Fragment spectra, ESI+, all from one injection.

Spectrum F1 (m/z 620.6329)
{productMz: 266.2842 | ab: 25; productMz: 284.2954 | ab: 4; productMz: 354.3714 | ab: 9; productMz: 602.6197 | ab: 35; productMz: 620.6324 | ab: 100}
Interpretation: Ion formula C41H82NO2+; adduct and structure open. This scan alone may not settle the call. RT 8.8 min.

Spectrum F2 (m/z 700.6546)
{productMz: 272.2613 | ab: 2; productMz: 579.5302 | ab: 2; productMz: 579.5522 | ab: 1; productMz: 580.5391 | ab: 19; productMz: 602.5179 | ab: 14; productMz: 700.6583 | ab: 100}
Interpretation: Ion formula C44H87NNaO3+; adduct and structure open. This ion alone may not settle the call. RT 9.3 min.

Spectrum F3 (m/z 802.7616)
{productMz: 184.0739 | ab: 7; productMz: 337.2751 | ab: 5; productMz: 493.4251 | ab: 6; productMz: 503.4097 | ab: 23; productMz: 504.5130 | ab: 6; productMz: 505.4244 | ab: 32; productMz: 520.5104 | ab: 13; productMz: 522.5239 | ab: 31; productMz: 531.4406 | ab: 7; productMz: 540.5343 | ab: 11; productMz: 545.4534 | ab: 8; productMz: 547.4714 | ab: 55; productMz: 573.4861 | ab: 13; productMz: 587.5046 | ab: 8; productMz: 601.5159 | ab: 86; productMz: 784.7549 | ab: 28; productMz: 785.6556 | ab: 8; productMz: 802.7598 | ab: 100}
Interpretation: Precursor loses H2O to 784.7549. Ion C52H100NO4+, likely [M+H]+ of C52H99NO4; structure open. This scan alone may not settle the call. (p = 0.71). RT 9.6 min.
Structure candidates for C52H99NO4 [M+H]+, most likely first: 0.23 CCCCCCCCC=CCCCCCCCC(=O)OCC(NC(=O)CCCCCCCCCCCCCCC)C(O)C=CCCCCCCCCCCCCC; 0.04 CCCCCCCCC=CCCCCCCCC(=O)NC(COC(=O)CCCCCCCCCCCCCCC)C(O)C=CCCCCCCCCCCCCC; 0.73 other

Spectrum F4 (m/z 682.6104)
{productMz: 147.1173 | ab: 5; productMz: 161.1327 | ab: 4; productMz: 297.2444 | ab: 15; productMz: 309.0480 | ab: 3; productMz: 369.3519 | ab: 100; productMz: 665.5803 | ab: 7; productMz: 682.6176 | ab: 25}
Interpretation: Probably CE 18:2;O, C45H76O3, as [M+NH4]+. This scan alone may not settle the call. (p = 0.77). RT 9.6 min.

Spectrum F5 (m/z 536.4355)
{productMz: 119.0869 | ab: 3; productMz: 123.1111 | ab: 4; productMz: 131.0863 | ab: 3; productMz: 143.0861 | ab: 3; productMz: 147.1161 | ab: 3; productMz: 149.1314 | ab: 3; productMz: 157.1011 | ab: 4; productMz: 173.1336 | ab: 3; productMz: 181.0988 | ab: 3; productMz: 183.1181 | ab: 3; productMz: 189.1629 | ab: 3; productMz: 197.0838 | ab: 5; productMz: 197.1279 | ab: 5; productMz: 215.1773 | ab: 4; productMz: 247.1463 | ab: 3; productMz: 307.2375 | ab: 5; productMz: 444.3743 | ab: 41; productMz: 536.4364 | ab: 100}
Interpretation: Low-mass fragments fit 173.1336 C13H17+, 157.1011 C12H13+, 143.0861 C11H11+, 131.0863 C10H11+. No confident formula. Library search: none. RT 9.9 min.

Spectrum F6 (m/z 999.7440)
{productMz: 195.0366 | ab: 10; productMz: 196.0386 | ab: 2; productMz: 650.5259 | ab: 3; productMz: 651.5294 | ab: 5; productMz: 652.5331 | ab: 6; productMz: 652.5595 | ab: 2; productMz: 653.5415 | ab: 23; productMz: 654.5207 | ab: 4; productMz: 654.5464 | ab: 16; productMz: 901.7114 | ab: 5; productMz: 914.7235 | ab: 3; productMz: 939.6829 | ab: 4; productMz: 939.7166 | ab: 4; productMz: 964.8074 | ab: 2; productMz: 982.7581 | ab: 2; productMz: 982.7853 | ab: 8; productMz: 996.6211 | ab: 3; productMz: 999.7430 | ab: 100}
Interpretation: Best ion formula, uncertain: C65H100NaO6+. This ion alone may not settle the call. RT 10.1 min.

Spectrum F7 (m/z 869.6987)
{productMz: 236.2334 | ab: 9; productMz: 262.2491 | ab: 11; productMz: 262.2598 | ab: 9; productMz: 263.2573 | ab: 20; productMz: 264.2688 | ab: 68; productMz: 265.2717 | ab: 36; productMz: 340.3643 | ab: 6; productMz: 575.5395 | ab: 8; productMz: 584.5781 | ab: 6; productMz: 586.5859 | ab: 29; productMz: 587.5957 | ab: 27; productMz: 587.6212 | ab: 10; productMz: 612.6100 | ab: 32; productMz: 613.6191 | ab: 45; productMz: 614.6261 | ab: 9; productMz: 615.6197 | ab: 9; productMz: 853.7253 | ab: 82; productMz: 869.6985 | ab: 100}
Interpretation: Best ion formula, uncertain: C53H98KO6+. This ion alone may not settle the call. RT 10.4 min.

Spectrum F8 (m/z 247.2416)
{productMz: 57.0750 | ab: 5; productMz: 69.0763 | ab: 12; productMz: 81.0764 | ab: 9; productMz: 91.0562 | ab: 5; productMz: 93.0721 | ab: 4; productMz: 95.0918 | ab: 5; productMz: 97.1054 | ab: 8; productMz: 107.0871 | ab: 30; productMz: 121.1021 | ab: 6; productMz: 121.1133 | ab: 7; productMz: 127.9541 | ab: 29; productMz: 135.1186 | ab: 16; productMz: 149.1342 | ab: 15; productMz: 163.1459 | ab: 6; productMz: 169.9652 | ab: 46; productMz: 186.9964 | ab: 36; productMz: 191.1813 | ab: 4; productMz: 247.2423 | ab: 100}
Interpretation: Best ion formula, uncertain: C18H31+. This spectrum alone may not be enough to confirm it. Much of the strong signal is not assigned to this ion. RT 10.7 min.

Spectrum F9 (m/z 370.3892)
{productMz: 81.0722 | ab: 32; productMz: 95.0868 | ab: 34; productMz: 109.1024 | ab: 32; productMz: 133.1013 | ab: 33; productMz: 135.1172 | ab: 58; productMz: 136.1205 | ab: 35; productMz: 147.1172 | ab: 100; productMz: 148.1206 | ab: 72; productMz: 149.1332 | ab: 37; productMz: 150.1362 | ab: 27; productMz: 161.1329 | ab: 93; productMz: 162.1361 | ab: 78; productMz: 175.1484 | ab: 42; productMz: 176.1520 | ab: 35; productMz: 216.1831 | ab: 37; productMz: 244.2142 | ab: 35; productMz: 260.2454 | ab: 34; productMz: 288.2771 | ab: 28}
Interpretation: Low-mass fragments fit 161.1329 C12H17+, 149.1332 C11H17+, 147.1172 C11H15+, 135.1172 C10H15+, 133.1013 C10H13+. No confident formula. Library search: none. RT 11.0 min.

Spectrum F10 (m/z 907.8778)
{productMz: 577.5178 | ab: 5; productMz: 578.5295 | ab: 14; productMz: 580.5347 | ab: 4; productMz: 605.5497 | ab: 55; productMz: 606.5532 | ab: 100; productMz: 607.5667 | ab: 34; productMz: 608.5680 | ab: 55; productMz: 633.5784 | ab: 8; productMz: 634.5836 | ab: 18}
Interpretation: Best ion formula, uncertain: C57H115N2O5+. This ion alone may not settle the call. RT 11.1 min.

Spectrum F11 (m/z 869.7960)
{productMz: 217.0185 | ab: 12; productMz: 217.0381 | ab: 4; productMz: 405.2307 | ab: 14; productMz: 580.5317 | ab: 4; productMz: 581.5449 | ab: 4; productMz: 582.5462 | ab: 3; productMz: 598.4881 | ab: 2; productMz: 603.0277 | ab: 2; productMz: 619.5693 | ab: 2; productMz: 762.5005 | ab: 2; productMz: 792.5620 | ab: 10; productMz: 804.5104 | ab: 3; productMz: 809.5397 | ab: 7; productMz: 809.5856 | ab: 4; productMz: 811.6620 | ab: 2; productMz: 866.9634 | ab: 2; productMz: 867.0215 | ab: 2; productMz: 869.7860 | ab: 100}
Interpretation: Best ion formula, uncertain: C55H106NaO5+. This ion alone may not settle the call. RT 11.2 min.

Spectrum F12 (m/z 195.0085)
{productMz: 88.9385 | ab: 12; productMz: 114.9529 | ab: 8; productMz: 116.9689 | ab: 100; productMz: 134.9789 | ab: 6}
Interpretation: Likely inorganic or metal-containing ion. (p = 0.80). RT 12.5 min.

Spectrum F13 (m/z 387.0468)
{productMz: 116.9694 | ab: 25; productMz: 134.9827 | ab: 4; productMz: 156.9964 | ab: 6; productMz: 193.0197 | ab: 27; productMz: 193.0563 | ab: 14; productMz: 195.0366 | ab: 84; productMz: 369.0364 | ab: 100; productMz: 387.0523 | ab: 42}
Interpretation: Tentative formulas, best first: C18H15ClF2KN2O+ (82% of fragment height). Top candidate: [M+K]+ of C18H15ClF2N2O. Under C18H15ClF2KN2O+: fragment formulas: 369.0364 C18H13ClF2KN2+, 156.9964 C6H3ClFN2+. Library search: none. RT 13.0 min.

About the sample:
Organism listed for the study: Homo sapiens/Rattus norvegicus
Run details: method: QTOF positive mode
Study: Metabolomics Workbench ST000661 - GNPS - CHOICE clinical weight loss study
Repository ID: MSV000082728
